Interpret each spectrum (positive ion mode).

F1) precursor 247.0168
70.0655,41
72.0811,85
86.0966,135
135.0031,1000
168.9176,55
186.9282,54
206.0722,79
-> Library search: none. No formula scored well. RT = 0.7 min

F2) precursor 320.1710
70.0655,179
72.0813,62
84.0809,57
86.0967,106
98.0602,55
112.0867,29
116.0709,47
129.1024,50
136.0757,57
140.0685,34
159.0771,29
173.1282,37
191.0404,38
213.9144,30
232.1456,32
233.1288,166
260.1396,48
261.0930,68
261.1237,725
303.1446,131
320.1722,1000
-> Tentatively N=C(N)NCCCC1NC(=O)C(Cc2ccc(O)cc2)NC1=O or a related isomer (C15H21N5O3, [M+H]+). RT = 0.7 min.
Candidates for C15H21N5O3 [M+H]+, with the chance of each: N=C(N)NCCCC1NC(=O)C(Cc2ccc(O)cc2)NC1=O: 0.67; not listed: 0.33
Peak assignments: m/z 320.1722 C15H22N5O3+ precursor; m/z 303.1446 C15H19N4O3+ (loss of NH3); m/z 261.1237 C14H17N2O3+ (loss of CH5N3); m/z 260.1396 C14H18N3O2+ (loss of CH4N2O); m/z 233.1288 C13H17N2O2+ (loss of C2H5N3O); m/z 232.1456 C13H18N3O+ (loss of C2H4N2O2); m/z 173.1282 C8H17N2O2+ (loss of C7H5N3O); m/z 159.0771 C6H11N2O3+ (loss of C9H11N3); m/z 136.0757 C8H10NO+ (loss of C7H12N4O2); m/z 129.1024 C6H13N2O+ (loss of C9H9N3O2); m/z 116.0709 C5H10NO2+; m/z 112.0867 C5H10N3+; m/z 98.0602 C5H8NO+; m/z 86.0967 C5H12N+; m/z 84.0809 C5H10N+; m/z 72.0813 C4H10N+; m/z 70.0655 C4H8N+

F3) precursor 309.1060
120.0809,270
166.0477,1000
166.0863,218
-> Ion formula probably C12H18N2NaO6+. This ion alone may not settle the call. RT = 1.0 min.
Peak assignments: m/z 166.0863 C9H12NO2+ (loss of C3H6NNaO4); m/z 166.0477 C6H9NNaO3+ (loss of C6H9NO3); m/z 120.0809 C8H10N+ (loss of C4H8NNaO6)

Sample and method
Mass spectrometer: Q Exactive
Extract: methanol-water 1:1
Method: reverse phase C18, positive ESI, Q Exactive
Material: Pickles
Title: Burger ingredients common human diet
Tags: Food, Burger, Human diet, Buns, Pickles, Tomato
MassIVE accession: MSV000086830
